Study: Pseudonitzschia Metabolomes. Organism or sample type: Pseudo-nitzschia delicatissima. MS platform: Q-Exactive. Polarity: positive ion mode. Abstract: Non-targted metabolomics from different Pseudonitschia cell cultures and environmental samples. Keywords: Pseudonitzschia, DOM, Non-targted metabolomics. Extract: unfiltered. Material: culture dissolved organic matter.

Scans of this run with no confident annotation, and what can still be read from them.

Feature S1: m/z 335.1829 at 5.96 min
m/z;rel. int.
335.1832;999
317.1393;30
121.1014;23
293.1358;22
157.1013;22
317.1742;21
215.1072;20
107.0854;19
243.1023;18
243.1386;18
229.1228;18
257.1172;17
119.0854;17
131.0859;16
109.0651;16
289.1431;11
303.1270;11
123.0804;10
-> Best ion formula, uncertain: C17H28NaO5+.
Peaks: m/z 107.0854 C8H11+; m/z 109.0651 C7H9O+; m/z 119.0854 C9H11+; m/z 121.1014 C9H13+; m/z 123.0804 C8H11O+; m/z 131.0859 C10H11+; m/z 157.1013 C12H13+ loss of C5H15NaO5; m/z 215.1072 C14H15O2+ loss of C3H13NaO3; m/z 229.1228 C15H17O2+ loss of C2H11NaO3; m/z 243.1386 C16H19O2+ loss of CH9NaO3; m/z 293.1358 C14H22NaO5+ loss of C3H6; m/z 335.1832 precursor

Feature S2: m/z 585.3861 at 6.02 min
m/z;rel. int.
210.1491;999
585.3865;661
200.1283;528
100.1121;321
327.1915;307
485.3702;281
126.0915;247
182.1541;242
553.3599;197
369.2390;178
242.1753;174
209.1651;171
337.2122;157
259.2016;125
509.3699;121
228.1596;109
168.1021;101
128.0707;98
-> Best ion formula, uncertain: C29H53N4O8+.
Peaks: m/z 100.1121 C6H14N+; m/z 126.0915 C7H12NO+; m/z 128.0707 C6H10NO2+; m/z 168.1021 C9H14NO2+; m/z 182.1541 C11H20NO+; m/z 200.1283 C10H18NO3+; m/z 209.1651 C12H21N2O+; m/z 210.1491 C12H20NO2+; m/z 228.1596 C12H22NO3+; m/z 242.1753 C13H24NO3+; m/z 259.2016 C13H27N2O3+; m/z 327.1915 C16H27N2O5+; m/z 337.2122 C18H29N2O4+; m/z 369.2390 C19H33N2O5+; m/z 485.3702 C25H49N4O5+ loss of C4H4O3; m/z 509.3699 C27H49N4O5+ loss of C2H4O3; m/z 553.3599 C28H49N4O7+ loss of CH4O; m/z 585.3865 precursor

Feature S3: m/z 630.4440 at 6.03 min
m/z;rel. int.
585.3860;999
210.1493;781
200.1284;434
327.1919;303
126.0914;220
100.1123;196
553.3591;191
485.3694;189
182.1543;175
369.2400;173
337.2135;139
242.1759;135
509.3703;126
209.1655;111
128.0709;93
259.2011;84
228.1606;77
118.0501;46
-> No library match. No confident formula. Mass differences fit C2H7N to 585.3860. Low-mass fragments fit 128.0709 C6H10NO2+, 126.0914 C7H12NO+, 100.1123 C6H14N+.

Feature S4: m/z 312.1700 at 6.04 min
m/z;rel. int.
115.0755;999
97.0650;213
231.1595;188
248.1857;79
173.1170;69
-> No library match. Formula candidates: C18H22N3O2+ (score 0.21, explains 55%). Low-mass fragments fit 115.0755 C6H11O2+, 97.0650 C6H9O+.

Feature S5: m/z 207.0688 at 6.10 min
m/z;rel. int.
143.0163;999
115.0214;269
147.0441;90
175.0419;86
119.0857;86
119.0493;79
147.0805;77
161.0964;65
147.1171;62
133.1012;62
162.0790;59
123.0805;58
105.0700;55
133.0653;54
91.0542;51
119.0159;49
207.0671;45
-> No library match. Formula candidates: C8H15O4S+ (score 0.43, explains 55%). Low-mass fragments fit 119.0857 C9H11+, 105.0700 C8H9+, 91.0542 C7H7+.

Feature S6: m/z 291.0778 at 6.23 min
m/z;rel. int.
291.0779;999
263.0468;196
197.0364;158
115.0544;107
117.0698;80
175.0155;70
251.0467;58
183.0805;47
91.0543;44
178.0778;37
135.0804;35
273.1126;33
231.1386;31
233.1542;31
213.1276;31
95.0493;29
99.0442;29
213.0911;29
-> Likely metal adduct ion.

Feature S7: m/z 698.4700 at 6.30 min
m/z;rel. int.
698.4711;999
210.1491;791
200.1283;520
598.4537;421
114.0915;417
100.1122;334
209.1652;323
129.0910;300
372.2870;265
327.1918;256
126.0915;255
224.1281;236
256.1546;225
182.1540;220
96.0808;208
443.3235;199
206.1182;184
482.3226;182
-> Best ion formula, uncertain: C35H64N5O9+.
Peaks: m/z 96.0808 C6H10N+; m/z 100.1122 C6H14N+; m/z 114.0915 C6H12NO+; m/z 126.0915 C7H12NO+; m/z 129.0910 C7H13O2+; m/z 182.1540 C11H20NO+; m/z 200.1283 C10H18NO3+; m/z 206.1182 C12H16NO2+; m/z 209.1652 C12H21N2O+; m/z 210.1491 C12H20NO2+; m/z 224.1281 C12H18NO3+; m/z 256.1546 C13H22NO4+; m/z 327.1918 C16H27N2O5+; m/z 372.2870 C19H38N3O4+; m/z 443.3235 C22H43N4O5+; m/z 482.3226 C25H44N3O6+; m/z 598.4537 C31H60N5O6+ loss of C4H4O3; m/z 698.4711 precursor

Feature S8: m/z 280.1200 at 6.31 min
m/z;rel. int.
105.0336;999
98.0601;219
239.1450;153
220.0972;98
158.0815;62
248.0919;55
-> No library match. No confident formula. Low-mass fragments fit 158.0815 C7H12NO3+, 98.0601 C5H8NO+.

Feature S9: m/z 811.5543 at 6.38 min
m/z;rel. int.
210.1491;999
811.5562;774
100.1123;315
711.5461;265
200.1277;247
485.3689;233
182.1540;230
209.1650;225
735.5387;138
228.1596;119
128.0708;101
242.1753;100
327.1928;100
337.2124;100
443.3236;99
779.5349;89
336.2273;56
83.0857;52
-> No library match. No confident formula. Low-mass fragments fit 128.0708 C6H10NO2+, 100.1123 C6H14N+, 83.0857 C6H11+.

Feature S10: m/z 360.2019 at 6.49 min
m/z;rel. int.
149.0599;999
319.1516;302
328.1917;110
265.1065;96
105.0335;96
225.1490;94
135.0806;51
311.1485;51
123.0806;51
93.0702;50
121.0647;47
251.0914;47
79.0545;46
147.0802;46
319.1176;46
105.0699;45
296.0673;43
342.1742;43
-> C17H30NO7+; most likely C17H26O7 as [M+NH4]+. No structure assigned. This scan alone may not settle the call.
Peaks: m/z 79.0545 C6H7+; m/z 93.0702 C7H9+; m/z 105.0335 C7H5O+; m/z 105.0699 C8H9+; m/z 121.0647 C8H9O+; m/z 123.0806 C8H11O+; m/z 135.0806 C9H11O+; m/z 147.0802 C10H11O+; m/z 149.0599 C9H9O2+; m/z 225.1490 C13H21O3+ loss of C4H9NO4; m/z 265.1065 C14H17O5+ loss of C3H13NO2; m/z 311.1485 C16H23O6+ loss of CH7NO
Structure candidates for C17H26O7 [M+NH4]+, most likely first: O=C(COCCOCCOCCOCCO)OCc1ccccc1 (9%); O=C(O)COCCOCCOCCOCCOCc1ccccc1 (7%); not listed (84%)

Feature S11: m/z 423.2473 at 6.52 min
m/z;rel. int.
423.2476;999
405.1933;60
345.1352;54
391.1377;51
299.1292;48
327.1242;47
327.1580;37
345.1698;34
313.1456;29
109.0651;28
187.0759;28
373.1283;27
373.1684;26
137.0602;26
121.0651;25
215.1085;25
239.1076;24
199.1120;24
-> The ion is C20H36N2NaO6+. Another ion of the same compound would help confirm this.

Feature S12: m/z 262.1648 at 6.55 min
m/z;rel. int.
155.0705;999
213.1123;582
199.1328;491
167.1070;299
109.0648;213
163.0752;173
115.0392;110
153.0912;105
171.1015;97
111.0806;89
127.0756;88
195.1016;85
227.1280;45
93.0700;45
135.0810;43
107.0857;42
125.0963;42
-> C12H24NO5+; most likely C12H20O5 as [M+NH4]+. No structure assigned.
Peaks: m/z 93.0700 C7H9+ loss of C5H15NO5; m/z 107.0857 C8H11+ loss of C4H13NO5; m/z 109.0648 C7H9O+ loss of C5H15NO4; m/z 111.0806 C7H11O+ loss of C5H13NO4; m/z 115.0392 C5H7O3+ loss of C7H17NO2; m/z 125.0963 C8H13O+ loss of C4H11NO4; m/z 127.0756 C7H11O2+ loss of C5H13NO3; m/z 135.0810 C9H11O+ loss of C3H13NO4; m/z 153.0912 C9H13O2+ loss of C3H11NO3; m/z 163.0752 C10H11O2+ loss of C2H13NO3; m/z 167.1070 C10H15O2+ loss of C2H9NO3; m/z 171.1015 C9H15O3+ loss of C3H9NO2; m/z 195.1016 C11H15O3+ loss of CH9NO2; m/z 199.1328 C11H19O3+ loss of CH5NO2; m/z 213.1123 C11H17O4+ loss of CH7NO; m/z 227.1280 C12H19O4+ loss of H2O + NH3

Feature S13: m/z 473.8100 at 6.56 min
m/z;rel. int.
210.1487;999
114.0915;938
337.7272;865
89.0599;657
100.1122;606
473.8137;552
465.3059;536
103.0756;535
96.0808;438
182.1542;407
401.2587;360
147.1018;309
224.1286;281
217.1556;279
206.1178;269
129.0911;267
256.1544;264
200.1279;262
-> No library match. No confident formula. Low-mass fragments fit 147.1018 C7H15O3+, 129.0911 C7H13O2+, 114.0915 C6H12NO+, 103.0756 C5H11O2+, 100.1122 C6H14N+, 96.0808 C6H10N+, 89.0599 C4H9O2+. Commonly read as 89.0599 (polyethylene glycol unit), though other structures fit.

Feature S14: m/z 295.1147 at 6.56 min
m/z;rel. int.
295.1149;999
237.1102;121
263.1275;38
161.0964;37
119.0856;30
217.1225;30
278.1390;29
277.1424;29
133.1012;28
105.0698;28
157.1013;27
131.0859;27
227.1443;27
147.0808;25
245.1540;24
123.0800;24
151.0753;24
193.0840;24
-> Best ion formula, uncertain: C13H20NaO6+. Another ion of the same compound would help confirm this.
Peaks: m/z 105.0698 C8H9+ loss of C5H11NaO6; m/z 119.0856 C9H11+ loss of C4H9NaO6; m/z 123.0800 C8H11O+ loss of C5H9NaO5; m/z 131.0859 C10H11+ loss of C3H9NaO6; m/z 133.1012 C10H13+ loss of C3H7NaO6; m/z 147.0808 C10H11O+ loss of C3H9NaO5; m/z 151.0753 C9H11O2+ loss of C4H9NaO4; m/z 157.1013 C12H13+ loss of CH7NaO6; m/z 161.0964 C11H13O+ loss of C2H7NaO5; m/z 193.0840 C9H14NaO3+ loss of C4H6O3; m/z 237.1102 C11H18NaO4+ loss of C2H2O2; m/z 295.1149 precursor

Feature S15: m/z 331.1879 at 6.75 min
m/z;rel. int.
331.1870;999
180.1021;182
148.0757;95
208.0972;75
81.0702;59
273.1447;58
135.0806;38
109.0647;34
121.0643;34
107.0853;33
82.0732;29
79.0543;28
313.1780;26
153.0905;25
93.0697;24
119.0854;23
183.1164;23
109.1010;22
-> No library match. Formula candidates: C15H27N2O6+ (score 0.48, explains 85%). Mass differences fit H2O to 313.1780. Low-mass fragments fit 135.0806 C9H11O+, 119.0854 C9H11+, 109.1010 C8H13+, 109.0647 C7H9O+, 107.0853 C8H11+, 93.0697 C7H9+, 81.0702 C6H9+, 79.0543 C6H7+.
